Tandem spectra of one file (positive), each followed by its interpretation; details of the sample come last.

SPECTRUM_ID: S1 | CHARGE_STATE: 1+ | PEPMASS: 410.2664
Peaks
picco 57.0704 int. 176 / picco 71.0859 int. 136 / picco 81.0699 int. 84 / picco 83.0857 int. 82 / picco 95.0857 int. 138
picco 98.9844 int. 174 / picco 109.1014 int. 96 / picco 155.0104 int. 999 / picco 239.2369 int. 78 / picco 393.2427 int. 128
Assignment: [M+NH4]+ of C19H37O6P; probably CPA(16:0/0:0), CCCCCCCCCCCCCCCC(=O)OCC1COP(=O)(O)O1 or a near isomer. Estimated probability 0.70. RT = 7.1 min.
Chance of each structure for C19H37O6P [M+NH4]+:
CPA(16:0/0:0), CCCCCCCCCCCCCCCC(=O)OCC1COP(=O)(O)O1 0.70
something else 0.30
Assigned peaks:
239.2369 C16H31O+
155.0104 C3H8O5P+
109.1014 C8H13+
98.9844 H4O4P+
95.0857 C7H11+
83.0857 C6H11+
81.0699 C6H9+
71.0859 C5H11+
57.0704 C4H9+

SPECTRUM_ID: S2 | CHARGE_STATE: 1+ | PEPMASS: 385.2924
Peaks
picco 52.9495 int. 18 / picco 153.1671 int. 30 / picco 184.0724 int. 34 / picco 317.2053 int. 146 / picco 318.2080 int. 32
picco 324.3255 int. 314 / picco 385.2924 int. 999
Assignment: Ion formula C20H42NaO5+; adduct and structure open. Another ion of the same compound would help confirm this. RT = 7.2 min

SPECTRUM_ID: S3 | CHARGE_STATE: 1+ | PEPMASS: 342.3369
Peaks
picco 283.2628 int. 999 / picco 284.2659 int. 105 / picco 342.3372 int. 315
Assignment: Tentatively hexadecanoylcholine, CCCCCCCCCCCCCCCC(=O)OCC[N+](C)(C)C or a related isomer (C21H44NO2, [M]+). Estimated probability 0.67. RT = 7.2 min.
Chance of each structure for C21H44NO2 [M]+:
hexadecanoylcholine, CCCCCCCCCCCCCCCC(=O)OCC[N+](C)(C)C 0.67
something else 0.33
Assigned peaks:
342.3372 precursor
283.2628 C18H35O2+

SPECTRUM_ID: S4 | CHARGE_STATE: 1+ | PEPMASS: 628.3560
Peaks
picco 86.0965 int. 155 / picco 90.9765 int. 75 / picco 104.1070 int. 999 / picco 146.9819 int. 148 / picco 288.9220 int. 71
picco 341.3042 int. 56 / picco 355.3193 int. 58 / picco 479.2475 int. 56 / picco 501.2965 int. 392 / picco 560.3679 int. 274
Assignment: Low-mass fragments fit 104.1070 C5H14NO+, 86.0965 C5H12N+. Commonly read as 104.1070 (choline), 86.0965 (leucine or isoleucine immonium), though other structures fit. RT = 7.2 min

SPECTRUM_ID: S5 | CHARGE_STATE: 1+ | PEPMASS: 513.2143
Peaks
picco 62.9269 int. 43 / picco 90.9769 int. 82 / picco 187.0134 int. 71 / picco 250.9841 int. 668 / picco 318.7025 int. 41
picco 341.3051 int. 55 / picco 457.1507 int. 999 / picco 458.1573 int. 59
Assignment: C23H40NaO7P2+; most likely C23H40O7P2 as [M+Na]+. No structure assigned. Another ion of the same compound would help confirm this. Estimated probability 0.72. RT = 7.2 min.
Assigned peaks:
457.1507 C19H32NaO7P2+
250.9841 C5H10NaO6P2+
187.0134 C5H9NaO4P+

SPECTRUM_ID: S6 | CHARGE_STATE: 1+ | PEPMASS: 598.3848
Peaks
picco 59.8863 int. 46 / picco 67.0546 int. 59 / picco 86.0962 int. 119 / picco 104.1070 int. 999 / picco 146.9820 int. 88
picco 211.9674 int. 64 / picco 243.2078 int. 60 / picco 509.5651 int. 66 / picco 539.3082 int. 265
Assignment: Likely the lipid PC O-22:2 (C30H58NO7P, [M+Na]+). Estimated probability 0.86. RT = 7.2 min.
Assigned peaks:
146.9820 C2H5NaO4P+
104.1070 C5H14NO+
86.0962 C5H12N+
67.0546 C5H7+

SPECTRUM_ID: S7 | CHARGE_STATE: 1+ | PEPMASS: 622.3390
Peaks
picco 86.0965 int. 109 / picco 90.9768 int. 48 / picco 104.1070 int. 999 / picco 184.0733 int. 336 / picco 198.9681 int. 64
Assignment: Low-mass fragments fit 104.1070 C5H14NO+, 86.0965 C5H12N+. Commonly read as 104.1070 (choline), though other structures fit. RT = 7.3 min

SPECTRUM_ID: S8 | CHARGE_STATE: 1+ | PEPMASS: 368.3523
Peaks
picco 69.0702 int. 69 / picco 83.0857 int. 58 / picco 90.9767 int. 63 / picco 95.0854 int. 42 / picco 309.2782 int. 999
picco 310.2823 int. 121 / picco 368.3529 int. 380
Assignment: A weak lead: FA 18:1 ester of choline, C23H46NO2, [M]+. Estimated probability 0.64. RT = 7.3 min.
Assigned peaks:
368.3529 precursor
309.2782 C20H37O2+
95.0854 C7H11+
83.0857 C6H11+
69.0702 C5H9+

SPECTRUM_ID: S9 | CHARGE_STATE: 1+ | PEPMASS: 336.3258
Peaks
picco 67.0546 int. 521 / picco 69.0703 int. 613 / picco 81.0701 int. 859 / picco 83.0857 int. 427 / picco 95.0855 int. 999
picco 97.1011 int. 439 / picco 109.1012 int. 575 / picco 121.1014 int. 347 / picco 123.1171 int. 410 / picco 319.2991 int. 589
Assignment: A weak lead: FA 22:2 amide, C22H41NO, [M+H]+. Estimated probability 0.91. RT = 7.3 min.
Assigned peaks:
319.2991 C22H39O+
123.1171 C9H15+
121.1014 C9H13+
109.1012 C8H13+
97.1011 C7H13+
95.0855 C7H11+
83.0857 C6H11+
81.0701 C6H9+
69.0703 C5H9+
67.0546 C5H7+

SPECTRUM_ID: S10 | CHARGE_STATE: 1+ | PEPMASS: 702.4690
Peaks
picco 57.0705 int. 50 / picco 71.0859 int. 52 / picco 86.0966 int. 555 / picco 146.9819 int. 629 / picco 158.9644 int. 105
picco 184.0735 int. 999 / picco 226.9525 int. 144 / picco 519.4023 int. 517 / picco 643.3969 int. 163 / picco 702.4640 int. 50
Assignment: Neutral losses: C3H9N to 643.3969. Low-mass fragments fit 86.0966 C5H12N+, 71.0859 C5H11+, 57.0705 C4H9+. RT = 7.4 min

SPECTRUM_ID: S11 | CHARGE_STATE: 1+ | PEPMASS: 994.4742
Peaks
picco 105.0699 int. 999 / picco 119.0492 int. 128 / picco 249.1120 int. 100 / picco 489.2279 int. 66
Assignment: Best ion formula, uncertain: C60H68NO12+. Another ion of the same compound would help confirm this. Estimated probability 0.59. RT = 7.5 min.
Assigned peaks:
489.2279 C30H33O6+
249.1120 C14H17O4+
119.0492 C8H7O+
105.0699 C8H9+

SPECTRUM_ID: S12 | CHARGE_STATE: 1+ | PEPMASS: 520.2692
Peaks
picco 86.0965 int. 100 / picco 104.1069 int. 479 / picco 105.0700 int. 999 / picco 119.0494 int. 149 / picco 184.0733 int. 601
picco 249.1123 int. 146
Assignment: Formula candidates: C31H38NO6+ (83% of fragment height); C26H43NNaO6S+ (89% of fragment height). Under C31H38NO6+: fragment formulas: 249.1123 C14H17O4+, 119.0494 C8H7O+, 105.0700 C8H9+, 104.1069 C5H14NO+, 86.0965 C5H12N+. RT = 7.5 min

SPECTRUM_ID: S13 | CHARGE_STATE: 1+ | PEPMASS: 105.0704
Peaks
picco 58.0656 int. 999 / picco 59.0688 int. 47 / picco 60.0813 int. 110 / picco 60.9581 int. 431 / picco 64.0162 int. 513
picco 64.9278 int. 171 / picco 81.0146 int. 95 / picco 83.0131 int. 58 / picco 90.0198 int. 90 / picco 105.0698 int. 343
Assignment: Unassigned. RT = 7.5 min

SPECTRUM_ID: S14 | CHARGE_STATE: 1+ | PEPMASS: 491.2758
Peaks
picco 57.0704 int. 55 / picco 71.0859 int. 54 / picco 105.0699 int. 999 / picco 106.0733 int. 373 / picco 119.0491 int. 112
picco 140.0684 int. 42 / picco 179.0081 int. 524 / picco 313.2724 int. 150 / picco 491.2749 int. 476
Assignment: Low-mass fragments fit 105.0699 C8H9+, 71.0859 C5H11+, 57.0704 C4H9+. RT = 7.5 min

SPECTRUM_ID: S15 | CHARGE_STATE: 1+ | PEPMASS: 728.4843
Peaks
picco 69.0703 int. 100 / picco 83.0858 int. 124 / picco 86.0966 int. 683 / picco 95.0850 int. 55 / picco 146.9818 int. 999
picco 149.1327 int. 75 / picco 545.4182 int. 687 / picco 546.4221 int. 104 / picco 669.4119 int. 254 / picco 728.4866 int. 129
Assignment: Best ion formula, uncertain: C37H72NNaO9P+. Estimated probability 0.50. RT = 7.5 min.
Assigned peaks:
728.4866 precursor
669.4119 C34H63NaO9P+
149.1327 C11H17+
146.9818 C2H5NaO4P+
95.0850 C7H11+
86.0966 C5H12N+
83.0858 C6H11+
69.0703 C5H9+
